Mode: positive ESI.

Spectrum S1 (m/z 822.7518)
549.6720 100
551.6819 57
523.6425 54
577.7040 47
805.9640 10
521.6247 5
The ion is C51H100NO6+. This scan alone may not settle the call. Retention time: 70.8 min.

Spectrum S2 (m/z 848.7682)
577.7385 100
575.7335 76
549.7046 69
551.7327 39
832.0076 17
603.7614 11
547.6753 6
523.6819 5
Ion formula probably C53H102NO6+. Retention time: 70.9 min.

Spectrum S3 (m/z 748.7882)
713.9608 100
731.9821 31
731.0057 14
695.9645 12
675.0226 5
Ion formula probably C50H102NO2+. This scan alone may not settle the call. Much of the strong signal is not assigned to this ion. Retention time: 70.9 min.

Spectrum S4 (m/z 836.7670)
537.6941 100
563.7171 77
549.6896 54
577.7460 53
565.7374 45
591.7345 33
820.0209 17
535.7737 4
The ion is C52H102NO6+. This scan alone may not settle the call. Retention time: 70.9 min.

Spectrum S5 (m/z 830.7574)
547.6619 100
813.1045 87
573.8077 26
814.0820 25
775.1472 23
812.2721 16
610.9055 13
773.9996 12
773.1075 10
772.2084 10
Ion formula probably C53H100NO5+. This scan alone may not settle the call. Retention time: 71.1 min.

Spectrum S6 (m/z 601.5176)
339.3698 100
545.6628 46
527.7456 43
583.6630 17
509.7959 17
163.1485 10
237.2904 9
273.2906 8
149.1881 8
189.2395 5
The ion is C39H69O4+. This scan alone may not settle the call. Retention time: 71.1 min.

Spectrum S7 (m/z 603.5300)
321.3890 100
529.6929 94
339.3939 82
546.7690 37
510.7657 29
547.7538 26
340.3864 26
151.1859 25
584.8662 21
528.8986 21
The ion is C39H71O4+. This scan alone may not settle the call. Retention time: 71.1 min.

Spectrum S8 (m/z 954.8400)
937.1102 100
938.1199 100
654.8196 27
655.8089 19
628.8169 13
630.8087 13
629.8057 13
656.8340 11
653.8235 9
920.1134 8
Ion formula probably C61H110NO6+. What was isolated is the M+2 isotope of that ion. Retention time: 71.2 min.

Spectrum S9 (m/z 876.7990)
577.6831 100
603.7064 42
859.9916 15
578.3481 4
The ion is C55H106NO6+. This scan alone may not settle the call. Retention time: 71.4 min.

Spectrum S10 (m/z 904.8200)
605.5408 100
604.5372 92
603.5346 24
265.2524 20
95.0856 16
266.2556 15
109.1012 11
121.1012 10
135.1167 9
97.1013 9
Ion formula probably C57H108NO6+. What was isolated is the M+2 isotope of that ion. (p = 0.75). Retention time: 71.4 min.

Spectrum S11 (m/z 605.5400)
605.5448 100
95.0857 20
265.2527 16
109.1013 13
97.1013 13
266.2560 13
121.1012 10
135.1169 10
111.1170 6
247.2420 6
Ion formula probably C39H71O4+. Retention time: 71.5 min.

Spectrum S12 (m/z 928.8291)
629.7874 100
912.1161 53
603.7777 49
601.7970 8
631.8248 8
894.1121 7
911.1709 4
Ion formula probably C59H110NO6+. Retention time: 71.6 min.

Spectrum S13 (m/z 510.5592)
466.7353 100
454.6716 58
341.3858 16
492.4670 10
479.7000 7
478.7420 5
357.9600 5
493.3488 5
The ion is C34H72NO+. This scan alone may not settle the call. Retention time: 71.6 min.

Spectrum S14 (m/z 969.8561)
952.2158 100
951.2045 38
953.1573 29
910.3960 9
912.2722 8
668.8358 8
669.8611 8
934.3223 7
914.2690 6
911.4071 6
Ion formula probably C61H113N2O6+. This ion alone may not settle the call. Much of the strong signal is not assigned to this ion. Retention time: 71.6 min.

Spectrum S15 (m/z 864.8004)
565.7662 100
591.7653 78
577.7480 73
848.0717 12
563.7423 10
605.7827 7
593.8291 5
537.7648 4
Ion formula probably C54H106NO6+. Retention time: 71.6 min.

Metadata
Sample origin: Homo sapiens
Acquired on: LTQ Orbitrap Velos
Study design: Lipidomics of primary human airway epithelial cells infected with icMERS-CoV or mock-infected, sampled over a 0-48 h time course. The study asks how the host lipid profile changes during coronavirus infection.
Preparation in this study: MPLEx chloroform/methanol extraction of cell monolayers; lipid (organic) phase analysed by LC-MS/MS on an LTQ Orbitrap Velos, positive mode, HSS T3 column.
Material: primary human airway epithelial cells
Treatment: icMERS-CoV infection
Time: 48 h
Method: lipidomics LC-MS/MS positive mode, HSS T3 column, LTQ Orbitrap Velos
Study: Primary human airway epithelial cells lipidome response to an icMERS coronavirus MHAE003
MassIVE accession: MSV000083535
